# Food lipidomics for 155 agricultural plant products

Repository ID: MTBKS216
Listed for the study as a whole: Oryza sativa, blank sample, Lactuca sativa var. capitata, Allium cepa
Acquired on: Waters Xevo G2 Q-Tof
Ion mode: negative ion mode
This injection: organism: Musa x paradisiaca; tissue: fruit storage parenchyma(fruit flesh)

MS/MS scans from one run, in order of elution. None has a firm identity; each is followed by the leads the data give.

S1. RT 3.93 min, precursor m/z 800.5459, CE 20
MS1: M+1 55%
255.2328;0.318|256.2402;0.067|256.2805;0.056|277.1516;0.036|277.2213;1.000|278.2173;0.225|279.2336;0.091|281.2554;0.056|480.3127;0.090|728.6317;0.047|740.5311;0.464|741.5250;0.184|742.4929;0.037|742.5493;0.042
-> Composition C43H79NO10P-; not identified further.

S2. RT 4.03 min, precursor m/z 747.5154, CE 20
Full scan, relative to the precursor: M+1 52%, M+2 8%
152.9886;0.022|152.9987;0.031|153.9946;0.021|255.2331;1.000 C16H31O2-|256.2331;0.108|281.2494;0.475 C18H33O2-|282.2512;0.059|283.1143;0.058 C21H15O-|352.8264;0.051|491.2568;0.024|491.2877;0.039|738.6364;0.025|747.5226;0.641 C40H76O10P- precursor
-> Best ion formula, uncertain: C40H76O10P-.

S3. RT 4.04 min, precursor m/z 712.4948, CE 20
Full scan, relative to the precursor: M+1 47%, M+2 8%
140.0120;0.027|196.0306;0.031|255.2368;0.572|256.2357;0.087|277.2153;1.000 C18H29O2-|278.2201;0.202|452.2587;0.073 C24H39NO5P-|453.2940;0.027|712.4973;0.214 C39H71NO8P- precursor
-> C39H71NO8P-; most likely C39H72NO8P as [M-H]-. No structure assigned. Likely class: Glycerophospholipids. A better scan would help confirm this. (p = 0.93).
Candidates for C39H72NO8P [M-H]-, with the chance of each: CCC=CCC=CCC=CCCCCCCCC(=O)OCC(O)COP(=O)(O)OCCNC(=O)CCCCCCCCCCCCCCC 0.09; not listed 0.91

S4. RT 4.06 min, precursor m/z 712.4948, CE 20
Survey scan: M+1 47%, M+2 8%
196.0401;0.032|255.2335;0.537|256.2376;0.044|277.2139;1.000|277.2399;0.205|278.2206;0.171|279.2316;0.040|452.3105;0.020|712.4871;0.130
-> Composition C39H71NO8P-; not identified further. A better scan would help confirm this. Much of the strong signal is not assigned to this ion.

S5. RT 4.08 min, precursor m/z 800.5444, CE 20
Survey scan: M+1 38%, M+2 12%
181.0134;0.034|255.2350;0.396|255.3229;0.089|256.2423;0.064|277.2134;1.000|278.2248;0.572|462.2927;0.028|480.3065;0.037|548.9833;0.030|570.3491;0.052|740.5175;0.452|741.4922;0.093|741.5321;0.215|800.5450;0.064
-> Composition C43H79NO10P-; not identified further.

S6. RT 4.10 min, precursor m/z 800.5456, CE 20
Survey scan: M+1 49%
255.2354;0.434|256.2443;0.053|257.2274;0.027|277.2175;1.000 C18H29O2-|278.2218;0.287|279.2245;0.062|282.2321;0.029|333.7560;0.032|480.2945;0.133 C26H42NO7-|606.0816;0.033|740.5344;0.520|741.5035;0.093 C41H74O9P-|741.5572;0.253|742.5352;0.045 C41H77NO8P-
-> C43H79NO10P-; most likely C42H78NO8P as [M+HCOO]-. No structure assigned. Likely class: Glycerophospholipids. A better scan would help confirm this. (p = 0.92)

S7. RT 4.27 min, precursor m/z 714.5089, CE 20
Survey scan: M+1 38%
255.2350;0.439|255.3177;0.028|256.2398;0.058|279.2303;1.000 C18H31O2-|279.2845;0.021|280.2354;0.138|281.2524;0.023|434.2557;0.045|477.2635;0.042 C23H42O8P-|714.5047;0.227 C39H73NO8P- precursor
-> C39H73NO8P-; most likely C39H74NO8P as [M-H]-. No structure assigned. A better scan would help confirm this. (p = 0.92)

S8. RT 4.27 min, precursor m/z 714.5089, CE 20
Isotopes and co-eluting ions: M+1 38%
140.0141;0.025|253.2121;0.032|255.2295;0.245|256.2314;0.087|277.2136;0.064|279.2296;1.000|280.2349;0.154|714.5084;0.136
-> Composition C39H73NO8P-; not identified further. A better scan would help confirm this. Much of the strong signal is not assigned to this ion.

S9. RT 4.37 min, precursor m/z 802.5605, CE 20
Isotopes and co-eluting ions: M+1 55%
99.9840;0.178|168.0399;0.095|224.0654;0.042|255.2297;0.624|279.2314;1.000 C18H31O2-|280.2300;0.160|281.2364;0.080|462.3053;0.042|481.3080;0.062 C27H46O5P-|742.5096;0.304 C41H75O9P-•|742.5519;0.183|743.5398;0.249|744.5529;0.148 C41H79NO8P-|755.5601;0.042
-> Probably PC 34:2, C42H80NO8P, as [M+HCOO]-. (p = 0.90)

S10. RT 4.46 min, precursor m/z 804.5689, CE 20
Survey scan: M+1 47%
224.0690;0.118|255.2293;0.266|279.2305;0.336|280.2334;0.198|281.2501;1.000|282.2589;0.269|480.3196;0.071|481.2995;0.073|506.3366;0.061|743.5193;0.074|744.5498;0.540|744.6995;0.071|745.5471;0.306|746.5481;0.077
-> Probably PC 34:2, C42H80NO8P, as [M+HCOO]-. What was isolated is the M+2 isotope of that ion. (p = 0.75)

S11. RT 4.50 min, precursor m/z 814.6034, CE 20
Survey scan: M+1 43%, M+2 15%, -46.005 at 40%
113.0214;0.161|279.2351;0.156|280.2381;0.659|352.3339;0.161|381.3407;0.151 C27H43N-•|461.2663;0.195|494.2098;0.405|589.5537;0.390 C39H73O3-|714.5107;0.200 C39H72NO10-|728.5359;0.161 C40H74NO10-|768.5657;0.468 C43H78NO10-|768.6051;0.649|769.5868;1.000 C44H81O10-|770.5954;0.249 C44H82O10-•
-> Best ion formula, uncertain: C45H84NO11-. (p = 0.73)

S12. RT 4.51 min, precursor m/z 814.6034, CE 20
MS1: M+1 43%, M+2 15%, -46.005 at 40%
163.0423;0.273|196.0522;0.101 C13H8O2-•|278.2520;0.080|279.2275;0.199|311.2948;0.122 C20H39O2-|415.2018;1.000 C23H29NO6-•|447.3057;0.114 C34H39-|465.2834;0.069|516.1683;0.080|588.5377;0.350 C38H70NO3-|606.5323;0.103 C34H72NO7-|768.5736;0.066|769.6118;0.371 C44H83NO9-•|770.6077;0.088
-> Composition C45H84NO11-; not identified further. Likely class: Sphingolipids. A better scan would help confirm this. (p = 0.97)

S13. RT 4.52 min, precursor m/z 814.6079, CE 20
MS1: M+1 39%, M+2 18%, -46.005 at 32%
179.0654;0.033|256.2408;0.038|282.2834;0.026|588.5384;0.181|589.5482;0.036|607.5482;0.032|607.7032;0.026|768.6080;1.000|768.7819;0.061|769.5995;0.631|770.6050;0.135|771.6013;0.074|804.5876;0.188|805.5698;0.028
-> Composition C45H84NO11-; not identified further. A better scan would help confirm this.

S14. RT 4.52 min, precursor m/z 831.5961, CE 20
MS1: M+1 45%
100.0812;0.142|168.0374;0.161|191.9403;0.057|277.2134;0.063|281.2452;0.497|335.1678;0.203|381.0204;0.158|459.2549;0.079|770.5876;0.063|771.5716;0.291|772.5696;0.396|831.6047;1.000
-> Best ion formula, uncertain: C45H85NO10P-. What was isolated is the M+1 isotope of that ion.

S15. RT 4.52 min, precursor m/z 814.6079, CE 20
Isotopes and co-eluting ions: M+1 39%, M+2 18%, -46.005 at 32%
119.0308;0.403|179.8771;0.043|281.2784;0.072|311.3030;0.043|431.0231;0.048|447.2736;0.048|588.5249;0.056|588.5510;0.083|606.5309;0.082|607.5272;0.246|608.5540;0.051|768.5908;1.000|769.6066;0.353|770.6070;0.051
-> Best ion formula, uncertain: C45H84NO11-. A better scan would help confirm this.

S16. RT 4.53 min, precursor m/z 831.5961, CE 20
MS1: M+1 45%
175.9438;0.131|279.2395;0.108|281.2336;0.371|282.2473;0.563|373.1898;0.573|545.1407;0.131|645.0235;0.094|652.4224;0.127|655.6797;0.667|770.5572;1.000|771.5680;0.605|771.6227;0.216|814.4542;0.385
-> Best ion formula, uncertain: C45H85NO10P-. What was isolated is the M+1 isotope of that ion.

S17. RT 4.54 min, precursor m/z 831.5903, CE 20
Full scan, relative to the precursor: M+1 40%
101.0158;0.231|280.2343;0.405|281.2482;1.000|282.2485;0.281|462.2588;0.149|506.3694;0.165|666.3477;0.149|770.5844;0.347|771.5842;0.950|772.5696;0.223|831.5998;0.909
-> Tentatively the lipid PC 36:2 (C44H84NO8P, [M+HCOO]-). What was isolated is the M+1 isotope of that ion. (p = 0.52)

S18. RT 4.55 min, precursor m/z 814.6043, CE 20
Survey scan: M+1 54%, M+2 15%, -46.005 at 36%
277.2197;0.164|278.2465;0.188 C18H32NO-|279.2435;0.172|311.2972;0.597 C20H39O2-|312.2981;0.598|409.2307;0.180|588.5314;0.623|590.5595;0.664|591.5440;0.344|756.5743;0.164 C43H80O10-•|768.5885;1.000|768.6594;0.221|769.6163;0.320|770.6159;0.967 C44H84NO9-
-> Best ion formula, uncertain: C45H84NO11-. (p = 0.73)

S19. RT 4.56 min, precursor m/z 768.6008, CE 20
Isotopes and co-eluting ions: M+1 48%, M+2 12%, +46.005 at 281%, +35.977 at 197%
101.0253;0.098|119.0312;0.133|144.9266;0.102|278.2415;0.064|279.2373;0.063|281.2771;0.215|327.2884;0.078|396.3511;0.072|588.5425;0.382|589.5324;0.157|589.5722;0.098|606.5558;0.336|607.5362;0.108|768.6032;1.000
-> Best ion formula, uncertain: C44H82NO9-.

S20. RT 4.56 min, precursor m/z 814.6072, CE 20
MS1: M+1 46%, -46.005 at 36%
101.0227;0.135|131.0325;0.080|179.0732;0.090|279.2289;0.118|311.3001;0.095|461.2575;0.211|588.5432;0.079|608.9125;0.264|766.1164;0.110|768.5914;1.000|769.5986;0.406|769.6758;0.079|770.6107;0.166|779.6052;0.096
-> Best ion formula, uncertain: C45H84NO11-. A better scan would help confirm this. Much of the strong signal is not assigned to this ion.

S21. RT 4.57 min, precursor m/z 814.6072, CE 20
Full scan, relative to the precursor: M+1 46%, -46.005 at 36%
113.0236;0.153 C5H5O3-|119.0152;0.137|179.9538;0.695 C3O9-•|279.2248;0.710|447.2573;0.183 C22H39O9-|447.2915;0.191 C30H39O3-|459.1474;0.221|588.5397;0.252 C38H70NO3-|727.5284;1.000 C40H73NO10-•|729.5399;0.168 C40H75NO10-•|768.6132;0.198|769.5600;0.389|770.6025;0.183
-> Best ion formula, uncertain: C45H84NO11-. (p = 0.74)

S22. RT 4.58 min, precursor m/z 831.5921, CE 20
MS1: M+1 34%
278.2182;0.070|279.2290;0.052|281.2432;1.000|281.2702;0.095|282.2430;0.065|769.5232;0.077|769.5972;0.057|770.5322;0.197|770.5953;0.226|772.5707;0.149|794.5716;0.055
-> Best ion formula, uncertain: C45H85NO10P-. What was isolated is the M+1 isotope of that ion.

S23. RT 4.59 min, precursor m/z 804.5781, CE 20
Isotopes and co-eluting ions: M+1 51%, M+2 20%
255.2284;0.291|279.2304;0.088 C18H31O2-|281.2398;0.502|282.2472;0.438|327.3100;0.102|481.3064;0.105 C26H43NO7-•|588.5301;0.274|744.5690;1.000|745.5660;0.178|768.6157;0.283|769.6259;0.127|794.5499;0.160|802.5764;0.109|804.5743;0.147 C43H83NO10P- precursor
-> Tentatively the lipid PC 34:1 (C42H82NO8P, [M+HCOO]-). (p = 0.56)

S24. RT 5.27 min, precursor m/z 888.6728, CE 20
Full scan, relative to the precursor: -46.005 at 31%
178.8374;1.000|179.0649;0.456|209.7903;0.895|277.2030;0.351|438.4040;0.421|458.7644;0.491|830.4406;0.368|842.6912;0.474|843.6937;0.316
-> Best ion formula, uncertain: C49H95NO10P-. Much of the strong signal is not assigned to this ion.

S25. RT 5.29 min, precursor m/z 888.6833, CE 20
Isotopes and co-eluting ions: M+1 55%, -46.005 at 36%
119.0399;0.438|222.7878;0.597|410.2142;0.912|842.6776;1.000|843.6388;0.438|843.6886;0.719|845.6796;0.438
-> Best ion formula, uncertain: C49H94NO12-.

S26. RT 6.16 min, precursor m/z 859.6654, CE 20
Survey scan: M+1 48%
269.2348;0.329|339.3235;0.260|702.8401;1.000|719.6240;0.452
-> Best ion formula, uncertain: C52H91O9-. A better scan would help confirm this.

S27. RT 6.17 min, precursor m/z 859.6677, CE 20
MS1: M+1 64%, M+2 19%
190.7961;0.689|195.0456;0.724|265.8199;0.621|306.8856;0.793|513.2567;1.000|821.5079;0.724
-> Best ion formula, uncertain: C52H91O9-. A better scan would help confirm this. Much of the strong signal is not assigned to this ion.

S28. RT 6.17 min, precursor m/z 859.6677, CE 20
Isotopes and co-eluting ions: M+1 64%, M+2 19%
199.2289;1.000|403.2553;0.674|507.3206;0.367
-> Best ion formula, uncertain: C52H91O9-. A better scan would help confirm this. Much of the strong signal is not assigned to this ion.

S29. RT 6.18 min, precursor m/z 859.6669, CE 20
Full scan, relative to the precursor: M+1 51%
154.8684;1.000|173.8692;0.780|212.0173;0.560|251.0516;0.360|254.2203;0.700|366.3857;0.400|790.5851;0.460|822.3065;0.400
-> Best ion formula, uncertain: C52H91O9-. A better scan would help confirm this. Much of the strong signal is not assigned to this ion.
